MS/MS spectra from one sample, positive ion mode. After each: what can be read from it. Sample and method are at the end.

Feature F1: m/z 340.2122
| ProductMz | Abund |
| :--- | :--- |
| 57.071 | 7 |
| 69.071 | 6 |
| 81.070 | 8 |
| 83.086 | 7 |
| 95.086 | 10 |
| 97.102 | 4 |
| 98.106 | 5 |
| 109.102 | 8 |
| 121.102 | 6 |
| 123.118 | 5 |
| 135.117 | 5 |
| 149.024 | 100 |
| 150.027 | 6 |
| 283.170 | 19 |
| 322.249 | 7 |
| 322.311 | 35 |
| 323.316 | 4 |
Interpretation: Ion formula probably C18H30NO5+. This spectrum alone may not be enough to confirm it. (p = 0.51). Elutes at 237 s.

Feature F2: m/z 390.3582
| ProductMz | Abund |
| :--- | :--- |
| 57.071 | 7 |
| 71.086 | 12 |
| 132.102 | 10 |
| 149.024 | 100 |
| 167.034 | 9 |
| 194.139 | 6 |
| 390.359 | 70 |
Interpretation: Ion C22H48NO4+, likely [M]+ of C22H48NO4; structure open. Elutes at 238 s.

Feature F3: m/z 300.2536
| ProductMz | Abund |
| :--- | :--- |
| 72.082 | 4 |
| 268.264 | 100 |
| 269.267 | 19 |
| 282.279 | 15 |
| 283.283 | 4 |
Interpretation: Ion formula probably C17H34NO3+. Elutes at 239 s.

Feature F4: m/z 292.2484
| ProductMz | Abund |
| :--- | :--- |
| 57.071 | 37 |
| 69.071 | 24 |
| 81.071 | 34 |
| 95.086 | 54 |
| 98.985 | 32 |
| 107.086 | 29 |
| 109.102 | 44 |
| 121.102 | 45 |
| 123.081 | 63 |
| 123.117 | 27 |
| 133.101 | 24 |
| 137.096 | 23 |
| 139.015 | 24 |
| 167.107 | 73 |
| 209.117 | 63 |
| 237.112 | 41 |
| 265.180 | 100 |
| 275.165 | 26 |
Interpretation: Low-mass fragments fit 81.071 C6H9+, 69.071 C5H9+, 57.071 C4H9+. Formula: undetermined. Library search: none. Elutes at 240 s.

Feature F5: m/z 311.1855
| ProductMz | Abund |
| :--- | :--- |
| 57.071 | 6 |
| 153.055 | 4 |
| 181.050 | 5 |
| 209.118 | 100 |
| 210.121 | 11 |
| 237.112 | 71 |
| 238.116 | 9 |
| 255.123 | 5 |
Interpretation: Ion C17H27O5+, likely [M+H]+ of C17H26O5; structure open. (p = 0.82). Elutes at 239 s.

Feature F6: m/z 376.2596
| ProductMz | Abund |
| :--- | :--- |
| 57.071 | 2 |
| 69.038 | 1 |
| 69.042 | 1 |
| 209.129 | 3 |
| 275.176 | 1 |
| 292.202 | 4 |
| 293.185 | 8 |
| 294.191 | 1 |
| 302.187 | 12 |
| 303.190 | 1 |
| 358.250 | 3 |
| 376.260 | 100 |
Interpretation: Mass differences fit H2O to 358.250. Likely CC(C)(C)C(=O)Nc1cc(NC(=O)C(C)(C)C)cc(NC(=O)C(C)(C)C)c1 (C21H33N3O3, [M+H]+). (p = 0.76). Elutes at 239 s.
Candidates for C21H33N3O3 [M+H]+, with the chance of each: CC(C)(C)C(=O)Nc1cc(NC(=O)C(C)(C)C)cc(NC(=O)C(C)(C)C)c1, p=0.76; not listed, p=0.24

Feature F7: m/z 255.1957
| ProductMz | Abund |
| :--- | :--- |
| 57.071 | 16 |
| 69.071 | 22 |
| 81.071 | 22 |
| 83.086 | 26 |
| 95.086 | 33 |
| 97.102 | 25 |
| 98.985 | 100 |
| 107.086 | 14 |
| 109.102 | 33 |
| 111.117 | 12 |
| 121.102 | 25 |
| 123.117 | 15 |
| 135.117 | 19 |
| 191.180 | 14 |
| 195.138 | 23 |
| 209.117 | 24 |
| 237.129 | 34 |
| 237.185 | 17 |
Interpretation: Mass differences fit H2O to 237.185, CH2O2 + H2O to 191.180. Assigned ions: 195.138 C12H19O2+, 121.102 C9H13+, 109.102 C8H13+, 97.102 C7H13+, 95.086 C7H11+, 83.086 C6H11+. Ion formula C15H27O3+; adduct and structure open. (p = 1.00). Elutes at 240 s.
Candidates for C15H26O3 [M+H]+, with the chance of each: 6-Acetoxydihydrotheaspirane, CC(=O)OC1(C)CCCC(C)(C)C12CCC(C)O2, p=0.09; oxacyclohexadecane-2,12-dione, O=C1CCCCCCCCCC(=O)OCCCC1, p=0.05; Oxacyclohexadecane-2,13-dione, O=C1CCCCCCCCCCC(=O)OCCC1, p=0.04; not listed, p=0.82

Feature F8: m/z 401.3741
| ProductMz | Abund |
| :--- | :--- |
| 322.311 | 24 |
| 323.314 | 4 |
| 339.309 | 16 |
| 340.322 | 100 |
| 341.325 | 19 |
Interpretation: [M+H]+ of C23H48N2O3; a weak lead is CCCCCCC(O)CCCCCCCCCCC(=O)NCCC[N+](C)(C)[O-] or something close to it. Class: Fatty Acyls. (p = 0.68). Elutes at 237 s.
Candidates for C23H48N2O3 [M+H]+, with the chance of each: CCCCCCC(O)CCCCCCCCCCC(=O)NCCC[N+](C)(C)[O-], p=0.68; not listed, p=0.32

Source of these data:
Species: Mus musculus
Mass spectrometer: Q Exactive Plus
Material: cells
Strain: Neuro-2a
Treatment: imidacloprid
Dataset: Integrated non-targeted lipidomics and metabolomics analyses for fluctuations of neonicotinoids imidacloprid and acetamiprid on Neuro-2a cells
